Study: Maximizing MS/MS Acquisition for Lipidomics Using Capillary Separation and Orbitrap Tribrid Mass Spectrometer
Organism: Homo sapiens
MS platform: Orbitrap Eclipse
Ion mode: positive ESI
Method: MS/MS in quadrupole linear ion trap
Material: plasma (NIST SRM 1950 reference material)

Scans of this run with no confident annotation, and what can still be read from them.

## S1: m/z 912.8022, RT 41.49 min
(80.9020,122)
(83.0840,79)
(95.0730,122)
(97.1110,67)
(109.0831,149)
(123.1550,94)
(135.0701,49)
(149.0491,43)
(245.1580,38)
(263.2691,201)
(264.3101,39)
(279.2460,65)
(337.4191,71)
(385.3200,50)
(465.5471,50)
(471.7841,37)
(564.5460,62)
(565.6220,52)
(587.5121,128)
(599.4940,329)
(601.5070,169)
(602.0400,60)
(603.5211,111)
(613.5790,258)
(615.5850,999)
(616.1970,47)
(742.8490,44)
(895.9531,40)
Tentative composition C58H106NO6+.

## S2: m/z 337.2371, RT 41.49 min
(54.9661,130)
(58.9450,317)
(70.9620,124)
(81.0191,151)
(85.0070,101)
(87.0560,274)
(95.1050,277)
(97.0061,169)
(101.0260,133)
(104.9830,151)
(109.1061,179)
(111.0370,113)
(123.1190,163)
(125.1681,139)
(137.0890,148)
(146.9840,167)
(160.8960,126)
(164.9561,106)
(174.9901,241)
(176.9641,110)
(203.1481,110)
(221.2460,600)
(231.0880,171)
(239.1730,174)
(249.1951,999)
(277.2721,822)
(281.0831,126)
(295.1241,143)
Tentative composition C20H33O4+. Much of the strong signal is not assigned to this ion.

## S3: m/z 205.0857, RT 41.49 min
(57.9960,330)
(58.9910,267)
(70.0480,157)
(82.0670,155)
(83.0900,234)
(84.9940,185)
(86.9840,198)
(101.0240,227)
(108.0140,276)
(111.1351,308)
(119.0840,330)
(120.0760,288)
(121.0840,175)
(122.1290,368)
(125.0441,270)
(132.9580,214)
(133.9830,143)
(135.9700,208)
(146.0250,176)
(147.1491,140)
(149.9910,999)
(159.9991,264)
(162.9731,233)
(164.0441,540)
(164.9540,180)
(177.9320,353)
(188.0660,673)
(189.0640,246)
Precursor loses C3H2O3 to 119.0840.

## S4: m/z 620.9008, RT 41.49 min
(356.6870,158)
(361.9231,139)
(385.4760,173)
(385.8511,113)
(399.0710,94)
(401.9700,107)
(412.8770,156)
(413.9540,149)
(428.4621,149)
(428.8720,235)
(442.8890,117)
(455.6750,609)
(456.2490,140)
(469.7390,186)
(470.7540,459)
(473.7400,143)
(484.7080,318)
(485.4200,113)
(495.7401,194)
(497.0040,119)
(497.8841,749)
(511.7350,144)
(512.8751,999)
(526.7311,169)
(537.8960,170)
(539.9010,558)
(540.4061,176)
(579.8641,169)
Reads as inorganic or metal-containing ion. Confidence 0.65.

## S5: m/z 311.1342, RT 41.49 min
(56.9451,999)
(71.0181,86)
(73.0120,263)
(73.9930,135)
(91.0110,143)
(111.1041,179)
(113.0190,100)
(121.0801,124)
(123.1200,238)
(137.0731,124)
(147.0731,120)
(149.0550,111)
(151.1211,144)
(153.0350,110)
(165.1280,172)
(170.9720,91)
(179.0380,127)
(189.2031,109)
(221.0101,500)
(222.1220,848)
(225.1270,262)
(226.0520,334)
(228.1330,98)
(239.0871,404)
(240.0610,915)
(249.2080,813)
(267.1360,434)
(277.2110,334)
Reads as siloxane background ion. A better scan would help confirm this. Confidence 0.93.

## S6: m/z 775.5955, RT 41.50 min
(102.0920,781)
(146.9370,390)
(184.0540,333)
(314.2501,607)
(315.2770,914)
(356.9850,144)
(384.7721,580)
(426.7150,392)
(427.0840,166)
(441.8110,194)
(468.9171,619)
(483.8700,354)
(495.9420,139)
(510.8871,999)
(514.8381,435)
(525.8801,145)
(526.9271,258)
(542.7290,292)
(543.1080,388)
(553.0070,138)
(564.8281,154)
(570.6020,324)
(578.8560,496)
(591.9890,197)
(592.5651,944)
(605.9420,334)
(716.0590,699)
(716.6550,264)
Tentative composition C42H84N2O8P+. Much of the strong signal is not assigned to this ion.

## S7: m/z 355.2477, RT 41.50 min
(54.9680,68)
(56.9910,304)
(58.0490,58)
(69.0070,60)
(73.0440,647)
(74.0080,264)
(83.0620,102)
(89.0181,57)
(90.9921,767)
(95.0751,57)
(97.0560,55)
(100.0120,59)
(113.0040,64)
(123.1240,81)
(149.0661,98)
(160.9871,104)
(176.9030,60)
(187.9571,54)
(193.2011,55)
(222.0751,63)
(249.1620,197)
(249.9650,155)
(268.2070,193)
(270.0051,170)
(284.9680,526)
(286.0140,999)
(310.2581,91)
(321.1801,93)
Reads as siloxane background ion. A better scan would help confirm this. Confidence 0.93.

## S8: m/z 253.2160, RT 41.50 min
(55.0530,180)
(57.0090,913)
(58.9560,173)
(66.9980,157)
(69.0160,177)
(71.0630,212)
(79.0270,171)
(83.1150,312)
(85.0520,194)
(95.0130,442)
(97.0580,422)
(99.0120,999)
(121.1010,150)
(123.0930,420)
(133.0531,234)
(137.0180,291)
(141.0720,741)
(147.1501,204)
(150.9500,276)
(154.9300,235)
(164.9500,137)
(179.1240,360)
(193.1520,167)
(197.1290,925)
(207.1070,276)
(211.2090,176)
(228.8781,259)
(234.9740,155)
Unknown.

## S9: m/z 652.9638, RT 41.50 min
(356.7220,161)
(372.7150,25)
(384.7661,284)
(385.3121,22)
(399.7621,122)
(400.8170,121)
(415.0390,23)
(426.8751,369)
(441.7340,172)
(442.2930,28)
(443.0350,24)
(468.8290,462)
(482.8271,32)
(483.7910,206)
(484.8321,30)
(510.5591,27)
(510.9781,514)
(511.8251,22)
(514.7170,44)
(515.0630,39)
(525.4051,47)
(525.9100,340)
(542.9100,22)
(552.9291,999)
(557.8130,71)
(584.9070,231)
Reads as inorganic or metal-containing ion. Confidence 0.65.

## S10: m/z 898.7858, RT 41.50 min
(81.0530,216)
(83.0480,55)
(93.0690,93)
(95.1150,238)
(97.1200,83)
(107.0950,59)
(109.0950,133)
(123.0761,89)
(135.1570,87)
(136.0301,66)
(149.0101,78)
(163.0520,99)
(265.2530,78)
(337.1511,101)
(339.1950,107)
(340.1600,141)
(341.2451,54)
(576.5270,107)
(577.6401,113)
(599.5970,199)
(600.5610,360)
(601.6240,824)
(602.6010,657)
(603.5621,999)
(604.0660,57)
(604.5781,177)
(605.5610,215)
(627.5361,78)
Tentative composition C57H104NO6+.

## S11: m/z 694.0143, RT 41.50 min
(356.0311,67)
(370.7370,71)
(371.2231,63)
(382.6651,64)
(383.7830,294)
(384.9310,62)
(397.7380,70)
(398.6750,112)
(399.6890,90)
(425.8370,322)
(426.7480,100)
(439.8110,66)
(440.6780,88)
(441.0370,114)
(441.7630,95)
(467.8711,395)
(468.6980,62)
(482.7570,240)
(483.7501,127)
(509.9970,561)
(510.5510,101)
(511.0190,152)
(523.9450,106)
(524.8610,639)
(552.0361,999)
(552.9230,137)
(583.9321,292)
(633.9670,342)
Reads as inorganic or metal-containing ion. Confidence 0.65.

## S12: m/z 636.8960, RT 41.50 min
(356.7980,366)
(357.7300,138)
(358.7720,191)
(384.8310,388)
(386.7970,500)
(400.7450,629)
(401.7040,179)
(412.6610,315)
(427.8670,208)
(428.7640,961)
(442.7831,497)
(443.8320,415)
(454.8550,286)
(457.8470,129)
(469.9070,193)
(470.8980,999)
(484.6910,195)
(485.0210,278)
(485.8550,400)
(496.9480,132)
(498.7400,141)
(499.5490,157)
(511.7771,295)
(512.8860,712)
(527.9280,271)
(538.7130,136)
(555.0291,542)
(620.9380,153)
Reads as inorganic or metal-containing ion. Confidence 0.65.

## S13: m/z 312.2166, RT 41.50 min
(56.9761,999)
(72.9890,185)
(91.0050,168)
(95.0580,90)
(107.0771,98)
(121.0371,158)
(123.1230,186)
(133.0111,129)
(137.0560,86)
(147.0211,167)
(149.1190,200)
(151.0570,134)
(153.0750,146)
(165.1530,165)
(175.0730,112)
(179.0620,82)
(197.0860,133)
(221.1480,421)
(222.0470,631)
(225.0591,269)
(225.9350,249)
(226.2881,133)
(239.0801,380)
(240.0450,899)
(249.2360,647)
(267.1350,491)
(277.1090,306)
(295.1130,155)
Tentative composition C17H30NO4+. Much of the strong signal is not assigned to this ion.

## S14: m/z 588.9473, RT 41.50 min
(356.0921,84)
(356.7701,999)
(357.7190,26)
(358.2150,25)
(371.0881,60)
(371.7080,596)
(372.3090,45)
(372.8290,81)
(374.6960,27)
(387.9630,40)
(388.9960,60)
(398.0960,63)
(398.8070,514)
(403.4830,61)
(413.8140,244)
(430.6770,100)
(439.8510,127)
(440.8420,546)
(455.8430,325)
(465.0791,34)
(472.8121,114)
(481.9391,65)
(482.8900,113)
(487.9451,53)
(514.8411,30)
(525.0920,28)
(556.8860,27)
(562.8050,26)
Reads as inorganic or metal-containing ion. Confidence 0.65.

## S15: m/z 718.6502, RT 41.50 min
(86.0250,68)
(183.7841,83)
(184.1120,999) <C13H14N+>
(184.9641,43)
(356.7300,61)
(384.7640,49)
(386.6571,48)
(387.7531,60)
(388.3130,42)
(426.7260,45)
(427.9590,40)
(444.8180,51)
(471.3460,43)
(471.7090,74)
(483.6750,45)
(485.9451,44)
(499.8560,55)
(510.8490,40)
(511.8100,42)
(513.8850,125)
(516.6700,46)
(534.7040,40)
(538.6690,43)
(552.8870,62)
(577.7150,70)
(582.1360,92)
(609.0110,84)
(658.9890,120)
Tentative composition C49H84NO2+. Confidence 0.57.

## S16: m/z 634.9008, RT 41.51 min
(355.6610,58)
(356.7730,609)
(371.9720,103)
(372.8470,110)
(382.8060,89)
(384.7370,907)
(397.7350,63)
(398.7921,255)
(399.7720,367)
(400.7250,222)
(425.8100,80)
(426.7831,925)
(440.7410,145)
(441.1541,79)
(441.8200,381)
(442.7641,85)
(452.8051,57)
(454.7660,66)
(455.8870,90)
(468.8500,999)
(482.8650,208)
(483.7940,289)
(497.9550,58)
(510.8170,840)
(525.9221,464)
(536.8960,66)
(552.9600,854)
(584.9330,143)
Reads as inorganic or metal-containing ion. Confidence 0.65.

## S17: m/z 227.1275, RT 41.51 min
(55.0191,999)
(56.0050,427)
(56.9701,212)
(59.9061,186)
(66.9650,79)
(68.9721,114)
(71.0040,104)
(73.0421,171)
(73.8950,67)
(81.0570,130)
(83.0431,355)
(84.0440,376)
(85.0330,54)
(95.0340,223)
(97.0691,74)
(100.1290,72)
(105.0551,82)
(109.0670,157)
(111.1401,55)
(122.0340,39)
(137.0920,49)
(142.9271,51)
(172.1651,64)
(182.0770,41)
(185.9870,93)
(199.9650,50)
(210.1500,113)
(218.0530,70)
Composition C12H19O4+; not identified further. A better scan would help confirm this. Much of the strong signal is not assigned to this ion.

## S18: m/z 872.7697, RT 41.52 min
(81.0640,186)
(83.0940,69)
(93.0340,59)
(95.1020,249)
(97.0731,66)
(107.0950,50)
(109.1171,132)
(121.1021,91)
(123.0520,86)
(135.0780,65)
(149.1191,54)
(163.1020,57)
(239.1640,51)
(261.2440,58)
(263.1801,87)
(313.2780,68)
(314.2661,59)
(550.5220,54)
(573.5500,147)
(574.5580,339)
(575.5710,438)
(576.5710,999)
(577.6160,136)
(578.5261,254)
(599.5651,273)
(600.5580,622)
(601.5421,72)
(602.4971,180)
Tentative composition C55H102NO6+.

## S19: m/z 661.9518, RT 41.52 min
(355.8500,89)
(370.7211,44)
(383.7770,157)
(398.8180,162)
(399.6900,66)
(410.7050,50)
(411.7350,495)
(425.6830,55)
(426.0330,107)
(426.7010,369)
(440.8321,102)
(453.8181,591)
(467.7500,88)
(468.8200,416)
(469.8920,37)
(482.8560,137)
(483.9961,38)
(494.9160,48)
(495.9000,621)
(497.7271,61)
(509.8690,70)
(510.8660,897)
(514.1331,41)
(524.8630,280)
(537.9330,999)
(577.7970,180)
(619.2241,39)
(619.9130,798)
Reads as inorganic or metal-containing ion. Confidence 0.65.
